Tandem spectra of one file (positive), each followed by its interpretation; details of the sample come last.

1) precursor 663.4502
ion at 439.202, 13 C26H32O4P+
ion at 495.264, 100 C30H40O4P+
ion at 551.327, 65 C34H48O4P+
ion at 607.389, 17 C38H56O4P+ loss of C4H8
ion at 663.451, 1 C42H64O4P+ precursor
Result: [M+H]+ of C42H63O4P, probably Tris(2,4-di-tert-butylphenyl)phosphate, CC(C)(C)c1ccc(OP(=O)(Oc2ccc(C(C)(C)C)cc2C(C)(C)C)Oc2ccc(C(C)(C)C)cc2C(C)(C)C)c(C(C)(C)C)c1. Class: Organic phosphoric acids and derivatives. RT = 4767 s.
Candidates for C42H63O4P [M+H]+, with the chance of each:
  Tris(2,4-di-tert-butylphenyl)phosphate, CC(C)(C)c1ccc(OP(=O)(Oc2ccc(C(C)(C)C)cc2C(C)(C)C)Oc2ccc(C(C)(C)C)cc2C(C)(C)C)c(C(C)(C)C)c1 80%
  tris(3,5-ditert-butylphenyl) phosphate, CC(C)(C)c1cc(OP(=O)(Oc2cc(C(C)(C)C)cc(C(C)(C)C)c2)Oc2cc(C(C)(C)C)cc(C(C)(C)C)c2)cc(C(C)(C)C)c1 4%
  other 16%

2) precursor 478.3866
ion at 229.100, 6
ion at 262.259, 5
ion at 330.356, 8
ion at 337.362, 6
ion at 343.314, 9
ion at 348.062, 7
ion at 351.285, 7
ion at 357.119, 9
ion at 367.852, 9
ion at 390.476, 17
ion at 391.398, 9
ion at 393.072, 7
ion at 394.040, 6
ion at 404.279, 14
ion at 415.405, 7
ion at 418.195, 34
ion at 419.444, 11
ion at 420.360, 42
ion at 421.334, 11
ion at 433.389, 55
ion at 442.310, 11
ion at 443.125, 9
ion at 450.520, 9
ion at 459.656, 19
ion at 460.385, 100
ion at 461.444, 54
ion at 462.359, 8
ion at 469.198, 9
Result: Ion formula probably C29H52NO4+. RT = 4770 s

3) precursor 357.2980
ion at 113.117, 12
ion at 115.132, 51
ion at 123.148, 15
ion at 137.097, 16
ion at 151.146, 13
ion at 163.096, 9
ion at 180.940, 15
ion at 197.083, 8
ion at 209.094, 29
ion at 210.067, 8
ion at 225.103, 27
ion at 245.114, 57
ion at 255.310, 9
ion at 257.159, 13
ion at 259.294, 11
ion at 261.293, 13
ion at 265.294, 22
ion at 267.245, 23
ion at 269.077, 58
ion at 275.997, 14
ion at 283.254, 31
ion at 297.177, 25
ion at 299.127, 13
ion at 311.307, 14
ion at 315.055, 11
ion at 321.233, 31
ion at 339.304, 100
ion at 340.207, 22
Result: Ion formula probably C21H41O4+. Much of the strong signal is not assigned to this ion. RT = 4771 s

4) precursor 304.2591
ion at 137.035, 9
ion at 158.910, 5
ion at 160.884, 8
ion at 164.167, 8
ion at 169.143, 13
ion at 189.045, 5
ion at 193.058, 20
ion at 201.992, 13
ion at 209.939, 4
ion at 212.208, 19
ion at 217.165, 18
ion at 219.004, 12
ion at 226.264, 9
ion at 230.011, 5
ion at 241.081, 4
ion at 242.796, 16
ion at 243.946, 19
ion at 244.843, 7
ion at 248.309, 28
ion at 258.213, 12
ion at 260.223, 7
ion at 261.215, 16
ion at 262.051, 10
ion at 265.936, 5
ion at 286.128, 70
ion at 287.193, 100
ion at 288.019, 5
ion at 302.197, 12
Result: The ion is C18H35NNaO+. This ion alone may not settle the call. Much of the strong signal is not assigned to this ion. RT = 4778 s

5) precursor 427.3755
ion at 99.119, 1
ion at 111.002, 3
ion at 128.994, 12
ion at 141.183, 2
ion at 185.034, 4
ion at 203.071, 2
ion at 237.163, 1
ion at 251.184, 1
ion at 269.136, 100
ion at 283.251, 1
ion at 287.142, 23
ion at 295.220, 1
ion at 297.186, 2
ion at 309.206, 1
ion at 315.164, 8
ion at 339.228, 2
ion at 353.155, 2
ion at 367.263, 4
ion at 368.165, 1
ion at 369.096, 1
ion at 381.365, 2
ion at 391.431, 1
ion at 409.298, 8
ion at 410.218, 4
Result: The ion is C26H51O4+. A better scan would help confirm this. Much of the strong signal is not assigned to this ion. RT = 4780 s

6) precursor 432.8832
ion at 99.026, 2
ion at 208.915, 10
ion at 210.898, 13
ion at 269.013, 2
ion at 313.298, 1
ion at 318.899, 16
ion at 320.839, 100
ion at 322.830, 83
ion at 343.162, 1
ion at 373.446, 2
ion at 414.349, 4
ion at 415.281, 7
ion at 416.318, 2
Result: Likely inorganic or metal-containing ion. A better scan would help confirm this. RT = 4785 s

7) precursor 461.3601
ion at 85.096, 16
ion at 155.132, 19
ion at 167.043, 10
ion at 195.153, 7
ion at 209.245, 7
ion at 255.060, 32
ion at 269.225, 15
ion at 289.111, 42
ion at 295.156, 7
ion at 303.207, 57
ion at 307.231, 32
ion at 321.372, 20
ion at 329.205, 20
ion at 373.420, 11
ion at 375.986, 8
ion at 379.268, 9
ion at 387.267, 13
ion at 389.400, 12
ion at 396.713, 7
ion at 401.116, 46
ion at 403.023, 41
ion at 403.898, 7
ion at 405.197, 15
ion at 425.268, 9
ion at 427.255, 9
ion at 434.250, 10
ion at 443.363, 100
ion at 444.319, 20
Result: Ion formula probably C29H49O4+. A better scan would help confirm this. Much of the strong signal is not assigned to this ion. RT = 4787 s

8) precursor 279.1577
ion at 95.085, 28 C7H11+
ion at 107.085, 20 C8H11+
ion at 109.101, 36 C8H13+
ion at 121.101, 30 C9H13+
ion at 123.081, 10 C8H11O+
ion at 123.116, 19 C9H15+
ion at 135.115, 15
ion at 137.907, 11
ion at 149.023, 100 C8H5O3+
ion at 149.133, 17
ion at 165.128, 11 C11H17O+
ion at 191.071, 11
ion at 201.046, 18
ion at 261.141, 15
ion at 261.167, 11
ion at 261.219, 24
ion at 262.224, 14
ion at 275.141, 10
Result: Likely formula C16H22O4 ([M+H]+, ion C16H23O4+). Class: Benzene and substituted derivatives. RT = 4787 s

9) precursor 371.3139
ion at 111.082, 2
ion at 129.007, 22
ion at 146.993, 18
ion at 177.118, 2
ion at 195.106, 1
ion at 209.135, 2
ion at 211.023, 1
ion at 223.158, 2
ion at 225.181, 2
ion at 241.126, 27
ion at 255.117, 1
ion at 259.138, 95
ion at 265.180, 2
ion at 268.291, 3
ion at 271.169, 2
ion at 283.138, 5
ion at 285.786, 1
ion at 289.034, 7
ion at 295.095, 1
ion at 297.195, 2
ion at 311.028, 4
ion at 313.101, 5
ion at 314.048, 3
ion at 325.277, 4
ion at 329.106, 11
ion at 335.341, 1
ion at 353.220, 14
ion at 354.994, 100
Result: The ion is C22H43O4+. A better scan would help confirm this. Much of the strong signal is not assigned to this ion. RT = 4789 s

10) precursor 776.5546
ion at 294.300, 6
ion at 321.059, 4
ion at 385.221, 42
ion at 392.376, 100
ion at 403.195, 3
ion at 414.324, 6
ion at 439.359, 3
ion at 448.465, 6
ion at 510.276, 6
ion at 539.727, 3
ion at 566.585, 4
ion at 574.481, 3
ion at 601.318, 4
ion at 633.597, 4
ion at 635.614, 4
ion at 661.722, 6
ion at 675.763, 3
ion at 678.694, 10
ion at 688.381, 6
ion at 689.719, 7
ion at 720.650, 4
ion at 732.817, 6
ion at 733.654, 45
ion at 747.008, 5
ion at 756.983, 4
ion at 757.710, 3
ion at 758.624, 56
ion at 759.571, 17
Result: Ion formula probably C45H79NO7P+. A better scan would help confirm this. Much of the strong signal is not assigned to this ion. RT = 4790 s

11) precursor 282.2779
ion at 95.085, 12 C7H11+
ion at 97.065, 4 C6H9O+
ion at 97.101, 17 C7H13+
ion at 100.075, 8 C5H10NO+
ion at 109.101, 9 C8H13+
ion at 111.080, 6 C7H11O+
ion at 111.117, 11 C8H15+
ion at 114.091, 13 C6H12NO+
ion at 121.101, 9 C9H13+
ion at 123.116, 6 C9H15+
ion at 125.096, 6 C8H13O+
ion at 125.132, 4 C9H17+
ion at 128.107, 10 C7H14NO+
ion at 135.116, 14 C10H15+
ion at 139.111, 5 C9H15O+
ion at 142.122, 7 C8H16NO+
ion at 149.132, 13 C11H17+
ion at 153.127, 4 C10H17O+
ion at 156.138, 5 C9H18NO+
ion at 163.148, 8
ion at 170.153, 4 C10H20NO+
ion at 177.163, 6
ion at 184.169, 4 C11H22NO+ loss of C7H14
ion at 191.179, 4
ion at 198.185, 4 C12H24NO+ loss of C6H12
ion at 247.241, 39 C18H31+ loss of H2O + NH3
ion at 265.252, 34 C18H33O+ loss of NH3
ion at 282.278, 100 C18H36NO+ precursor
Result: A weak lead: FA 18:1 amide, C18H35NO, [M+H]+. RT = 4792 s

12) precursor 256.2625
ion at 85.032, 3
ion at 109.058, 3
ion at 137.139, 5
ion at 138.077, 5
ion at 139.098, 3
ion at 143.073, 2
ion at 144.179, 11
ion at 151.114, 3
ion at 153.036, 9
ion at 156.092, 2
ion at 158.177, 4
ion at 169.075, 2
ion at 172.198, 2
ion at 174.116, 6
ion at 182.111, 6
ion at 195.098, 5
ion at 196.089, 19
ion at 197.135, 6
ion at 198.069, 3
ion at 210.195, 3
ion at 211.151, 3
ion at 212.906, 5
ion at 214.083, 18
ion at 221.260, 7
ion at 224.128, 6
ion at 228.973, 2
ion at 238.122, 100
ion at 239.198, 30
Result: Ion formula probably C16H34NO+. A better scan would help confirm this. Much of the strong signal is not assigned to this ion. RT = 4796 s

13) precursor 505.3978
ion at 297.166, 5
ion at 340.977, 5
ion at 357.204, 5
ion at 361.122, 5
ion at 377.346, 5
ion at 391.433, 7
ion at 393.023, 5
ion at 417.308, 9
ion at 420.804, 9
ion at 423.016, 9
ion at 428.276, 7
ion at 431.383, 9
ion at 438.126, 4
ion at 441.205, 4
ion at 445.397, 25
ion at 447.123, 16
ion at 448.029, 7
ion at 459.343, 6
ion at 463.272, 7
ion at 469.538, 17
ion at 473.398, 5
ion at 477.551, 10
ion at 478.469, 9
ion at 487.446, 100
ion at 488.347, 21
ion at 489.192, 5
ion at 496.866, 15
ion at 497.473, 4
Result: Ion formula probably C30H53N2O4+. A better scan would help confirm this. Much of the strong signal is not assigned to this ion. RT = 4797 s

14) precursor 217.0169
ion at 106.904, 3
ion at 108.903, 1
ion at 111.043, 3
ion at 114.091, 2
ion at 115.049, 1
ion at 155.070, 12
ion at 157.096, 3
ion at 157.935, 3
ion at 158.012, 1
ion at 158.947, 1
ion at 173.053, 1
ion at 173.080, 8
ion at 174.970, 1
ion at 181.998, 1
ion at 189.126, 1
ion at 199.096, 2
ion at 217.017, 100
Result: No confident match or formula. RT = 4802 s

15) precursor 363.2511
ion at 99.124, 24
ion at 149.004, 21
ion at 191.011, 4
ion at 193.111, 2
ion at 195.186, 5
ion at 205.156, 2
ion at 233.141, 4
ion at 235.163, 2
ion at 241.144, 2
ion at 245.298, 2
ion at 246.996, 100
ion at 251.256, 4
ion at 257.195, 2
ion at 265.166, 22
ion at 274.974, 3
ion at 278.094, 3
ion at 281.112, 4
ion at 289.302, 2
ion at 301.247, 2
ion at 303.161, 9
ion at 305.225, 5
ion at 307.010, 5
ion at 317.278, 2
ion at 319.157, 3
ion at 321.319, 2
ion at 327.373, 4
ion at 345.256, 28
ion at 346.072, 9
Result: Ion formula probably C22H35O4+. A better scan would help confirm this. Much of the strong signal is not assigned to this ion. RT = 4805 s

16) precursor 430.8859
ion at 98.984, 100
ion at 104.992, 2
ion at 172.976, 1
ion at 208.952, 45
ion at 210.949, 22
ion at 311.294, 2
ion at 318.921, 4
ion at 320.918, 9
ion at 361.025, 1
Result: Likely inorganic or metal-containing ion. RT = 4807 s

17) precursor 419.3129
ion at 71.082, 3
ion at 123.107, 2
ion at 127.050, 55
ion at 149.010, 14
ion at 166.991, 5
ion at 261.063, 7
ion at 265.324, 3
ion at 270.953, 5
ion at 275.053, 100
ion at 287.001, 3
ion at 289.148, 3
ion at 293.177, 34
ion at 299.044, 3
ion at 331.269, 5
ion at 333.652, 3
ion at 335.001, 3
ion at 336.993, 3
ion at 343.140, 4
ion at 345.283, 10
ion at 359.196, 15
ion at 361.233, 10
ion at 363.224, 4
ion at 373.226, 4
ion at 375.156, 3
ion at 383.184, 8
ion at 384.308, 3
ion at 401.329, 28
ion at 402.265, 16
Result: Ion formula probably C26H43O4+. A better scan would help confirm this. Much of the strong signal is not assigned to this ion. RT = 4812 s

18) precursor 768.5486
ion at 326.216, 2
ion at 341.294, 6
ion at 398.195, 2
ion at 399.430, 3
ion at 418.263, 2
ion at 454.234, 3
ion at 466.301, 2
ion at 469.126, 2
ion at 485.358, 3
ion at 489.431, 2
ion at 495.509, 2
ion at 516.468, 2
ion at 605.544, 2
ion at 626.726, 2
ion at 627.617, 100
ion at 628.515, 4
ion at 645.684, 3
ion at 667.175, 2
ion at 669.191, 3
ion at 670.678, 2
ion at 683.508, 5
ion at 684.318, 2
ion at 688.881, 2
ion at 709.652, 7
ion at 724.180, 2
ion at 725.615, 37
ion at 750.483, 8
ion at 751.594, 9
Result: Ion formula probably C43H79NO8P+. A better scan would help confirm this. Much of the strong signal is not assigned to this ion. RT = 4814 s

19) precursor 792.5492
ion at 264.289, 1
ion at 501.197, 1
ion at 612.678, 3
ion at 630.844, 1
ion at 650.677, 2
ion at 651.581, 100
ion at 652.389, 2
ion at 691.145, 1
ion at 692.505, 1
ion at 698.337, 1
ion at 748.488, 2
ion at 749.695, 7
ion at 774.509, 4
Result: The ion is C45H79NO8P+. A better scan would help confirm this. RT = 4819 s

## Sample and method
Source: Mus musculus
Acquired on: LTQ Orbitrap Velos
This injection: time: 4 days; extract: MPLEx chloroform/methanol, lipid phase; treatment: mock (PBS); method: LC-MS/MS lipidomics, positive mode, C18 150 mm; material: brain cortex; strain: C57BL/6J
Dataset: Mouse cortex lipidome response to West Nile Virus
Tags: omics, lipidomics, WNV
